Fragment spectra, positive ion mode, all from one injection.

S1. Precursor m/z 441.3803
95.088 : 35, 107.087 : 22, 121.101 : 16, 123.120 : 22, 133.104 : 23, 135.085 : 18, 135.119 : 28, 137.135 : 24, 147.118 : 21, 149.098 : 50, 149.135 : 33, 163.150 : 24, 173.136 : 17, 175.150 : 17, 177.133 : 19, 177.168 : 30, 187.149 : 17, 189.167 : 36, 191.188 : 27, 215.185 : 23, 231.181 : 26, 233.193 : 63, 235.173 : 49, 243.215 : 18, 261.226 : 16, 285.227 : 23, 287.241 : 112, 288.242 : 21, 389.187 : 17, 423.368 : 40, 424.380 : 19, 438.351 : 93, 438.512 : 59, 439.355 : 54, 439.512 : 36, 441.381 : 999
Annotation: Mass differences fit H2O to 423.368. By mass alone: 163.150 C12H19+, 107.087 C8H11+. No formula scored well. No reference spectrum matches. Elutes at 8.9 min.

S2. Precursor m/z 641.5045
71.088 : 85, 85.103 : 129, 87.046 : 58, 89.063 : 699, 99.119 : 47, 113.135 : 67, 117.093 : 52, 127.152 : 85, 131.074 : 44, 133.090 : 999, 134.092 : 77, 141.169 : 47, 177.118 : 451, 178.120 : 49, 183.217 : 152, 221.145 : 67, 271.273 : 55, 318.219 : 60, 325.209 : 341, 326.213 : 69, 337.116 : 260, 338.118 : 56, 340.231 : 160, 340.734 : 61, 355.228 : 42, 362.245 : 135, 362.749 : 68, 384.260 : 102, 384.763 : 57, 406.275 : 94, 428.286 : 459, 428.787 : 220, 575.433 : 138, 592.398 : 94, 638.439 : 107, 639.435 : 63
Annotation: By mass alone: 87.046 C4H7O2+, 85.103 C6H13+, 71.088 C5H11+. No formula scored well. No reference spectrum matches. Elutes at 7.4 min.

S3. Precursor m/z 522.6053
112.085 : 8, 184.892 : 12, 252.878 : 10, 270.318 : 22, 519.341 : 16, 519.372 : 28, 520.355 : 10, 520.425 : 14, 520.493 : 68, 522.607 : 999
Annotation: Likely inorganic or metal-containing ion. This scan alone may not settle the call. Elutes at 9.1 min.

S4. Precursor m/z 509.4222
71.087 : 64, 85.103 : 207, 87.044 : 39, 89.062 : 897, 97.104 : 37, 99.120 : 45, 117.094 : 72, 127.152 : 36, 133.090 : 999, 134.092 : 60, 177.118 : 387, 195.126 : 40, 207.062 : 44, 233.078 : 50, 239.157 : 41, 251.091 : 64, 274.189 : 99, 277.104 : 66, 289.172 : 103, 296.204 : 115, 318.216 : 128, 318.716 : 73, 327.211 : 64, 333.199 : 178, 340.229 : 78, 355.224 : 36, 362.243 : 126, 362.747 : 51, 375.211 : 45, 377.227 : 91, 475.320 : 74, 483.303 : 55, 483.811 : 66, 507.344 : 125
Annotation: By mass alone: 85.103 C6H13+, 71.087 C5H11+. No formula scored well. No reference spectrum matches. Elutes at 7.3 min.

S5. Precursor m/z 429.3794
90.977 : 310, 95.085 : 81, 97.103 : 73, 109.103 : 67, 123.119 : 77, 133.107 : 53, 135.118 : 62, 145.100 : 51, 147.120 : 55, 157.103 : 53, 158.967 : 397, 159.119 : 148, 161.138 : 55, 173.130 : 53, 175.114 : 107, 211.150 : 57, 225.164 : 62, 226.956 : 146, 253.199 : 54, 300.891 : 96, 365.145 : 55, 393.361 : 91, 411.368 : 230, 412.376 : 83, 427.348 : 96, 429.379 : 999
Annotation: Mass differences fit H2O to 411.368, 2 H2O to 393.361. By mass alone: 135.118 C10H15+, 97.103 C7H13+. No formula scored well. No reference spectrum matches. Elutes at 9.4 min.

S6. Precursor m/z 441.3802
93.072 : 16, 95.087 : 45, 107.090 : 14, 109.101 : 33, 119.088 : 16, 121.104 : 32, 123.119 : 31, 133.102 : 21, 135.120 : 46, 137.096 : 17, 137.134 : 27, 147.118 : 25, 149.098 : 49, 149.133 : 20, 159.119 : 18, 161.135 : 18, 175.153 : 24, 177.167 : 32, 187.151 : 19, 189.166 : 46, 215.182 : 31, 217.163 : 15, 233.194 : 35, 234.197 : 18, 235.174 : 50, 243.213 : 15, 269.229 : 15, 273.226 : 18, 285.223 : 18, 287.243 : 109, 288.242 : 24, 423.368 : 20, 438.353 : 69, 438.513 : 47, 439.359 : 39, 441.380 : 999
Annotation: Mass differences fit H2O to 423.368. By mass alone: 137.134 C10H17+, 123.119 C9H15+, 95.087 C7H11+, 93.072 C7H9+. No formula scored well. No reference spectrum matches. Elutes at 8.9 min.

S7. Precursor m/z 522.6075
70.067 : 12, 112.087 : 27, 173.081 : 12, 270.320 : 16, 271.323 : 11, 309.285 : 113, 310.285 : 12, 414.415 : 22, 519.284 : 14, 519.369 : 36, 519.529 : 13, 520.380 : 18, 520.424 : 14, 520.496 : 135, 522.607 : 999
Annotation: Likely inorganic or metal-containing ion. This scan alone may not settle the call. Elutes at 8.9 min.

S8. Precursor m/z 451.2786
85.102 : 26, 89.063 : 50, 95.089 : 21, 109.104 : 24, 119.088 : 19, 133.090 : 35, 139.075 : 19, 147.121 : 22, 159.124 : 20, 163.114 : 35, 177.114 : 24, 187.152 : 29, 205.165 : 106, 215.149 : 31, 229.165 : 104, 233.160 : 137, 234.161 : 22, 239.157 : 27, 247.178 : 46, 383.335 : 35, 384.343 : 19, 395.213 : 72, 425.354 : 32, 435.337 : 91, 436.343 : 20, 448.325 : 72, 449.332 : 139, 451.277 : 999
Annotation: Mass differences fit C4H8 to 395.213. By mass alone: 85.102 C6H13+. No formula scored well. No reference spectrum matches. Elutes at 7.8 min.

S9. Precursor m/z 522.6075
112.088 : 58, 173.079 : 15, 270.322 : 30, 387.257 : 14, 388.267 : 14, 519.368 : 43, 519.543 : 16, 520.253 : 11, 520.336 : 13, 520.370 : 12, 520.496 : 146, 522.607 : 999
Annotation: Likely inorganic or metal-containing ion. This scan alone may not settle the call. Elutes at 8.9 min.

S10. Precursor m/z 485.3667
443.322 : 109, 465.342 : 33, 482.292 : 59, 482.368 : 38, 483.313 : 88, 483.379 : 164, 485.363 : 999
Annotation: Tentative composition C29H50NaO4+. This ion alone may not settle the call. Elutes at 8.3 min.

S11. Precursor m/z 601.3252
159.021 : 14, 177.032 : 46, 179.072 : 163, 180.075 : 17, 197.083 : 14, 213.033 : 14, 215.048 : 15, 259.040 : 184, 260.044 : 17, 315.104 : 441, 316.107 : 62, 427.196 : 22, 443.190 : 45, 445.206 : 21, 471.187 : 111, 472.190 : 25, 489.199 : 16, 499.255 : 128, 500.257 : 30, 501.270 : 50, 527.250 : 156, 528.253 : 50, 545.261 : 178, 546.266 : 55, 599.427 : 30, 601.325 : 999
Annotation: Mass differences fit C4H8 to 545.261. Ranked ion formulas (unconfirmed): C30H49O12+ 0.22. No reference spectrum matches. Elutes at 8.2 min.

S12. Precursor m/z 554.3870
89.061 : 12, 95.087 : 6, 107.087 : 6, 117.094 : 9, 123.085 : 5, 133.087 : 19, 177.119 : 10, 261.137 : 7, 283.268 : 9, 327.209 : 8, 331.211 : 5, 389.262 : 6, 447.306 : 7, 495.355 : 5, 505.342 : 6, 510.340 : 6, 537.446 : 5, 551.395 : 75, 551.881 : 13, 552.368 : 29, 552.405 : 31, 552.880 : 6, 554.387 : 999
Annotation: By mass alone: 107.087 C8H11+, 95.087 C7H11+, 89.061 C4H9O2+. Commonly read as 89.061 (polyethylene glycol unit), though other structures fit. No formula scored well. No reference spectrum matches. Elutes at 7.9 min.

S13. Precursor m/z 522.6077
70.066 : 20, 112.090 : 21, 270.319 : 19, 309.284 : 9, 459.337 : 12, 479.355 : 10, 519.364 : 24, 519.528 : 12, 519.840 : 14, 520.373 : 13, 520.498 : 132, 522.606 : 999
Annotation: Likely inorganic or metal-containing ion. This scan alone may not settle the call. Elutes at 8.9 min.

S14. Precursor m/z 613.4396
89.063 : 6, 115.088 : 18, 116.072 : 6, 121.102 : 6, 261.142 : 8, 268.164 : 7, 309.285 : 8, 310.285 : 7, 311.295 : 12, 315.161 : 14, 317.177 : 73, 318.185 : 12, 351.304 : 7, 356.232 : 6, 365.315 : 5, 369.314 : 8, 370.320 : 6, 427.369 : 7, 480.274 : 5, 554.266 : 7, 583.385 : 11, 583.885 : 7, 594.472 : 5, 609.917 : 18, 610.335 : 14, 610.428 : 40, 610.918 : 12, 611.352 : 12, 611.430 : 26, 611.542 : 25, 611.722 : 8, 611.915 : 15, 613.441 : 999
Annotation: By mass alone: 121.102 C9H13+, 116.072 C5H10NO2+, 115.088 C5H11N2O+. No formula scored well. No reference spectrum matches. Elutes at 8.7 min.

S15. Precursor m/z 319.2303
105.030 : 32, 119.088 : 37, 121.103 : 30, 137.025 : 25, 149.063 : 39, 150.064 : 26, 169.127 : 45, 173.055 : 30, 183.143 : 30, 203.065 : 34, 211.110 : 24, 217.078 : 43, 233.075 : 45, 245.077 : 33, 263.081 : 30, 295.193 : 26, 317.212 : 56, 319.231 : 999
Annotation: Tentative composition C20H31O3+. This scan alone may not settle the call. Elutes at 7.0 min.

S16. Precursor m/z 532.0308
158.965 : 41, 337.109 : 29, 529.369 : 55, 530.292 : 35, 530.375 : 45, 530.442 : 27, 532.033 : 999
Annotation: Likely inorganic or metal-containing ion. This scan alone may not settle the call. Elutes at 9.6 min.

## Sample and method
Species: Homo sapiens
Instrument: impact
Sample metadata: material: feces; clinical group: healthy; extract: methanol-water (1:1); method: C18 reverse phase, positive ESI, Bruker Maxis Impact
Title: SEED Grants - - Fecal
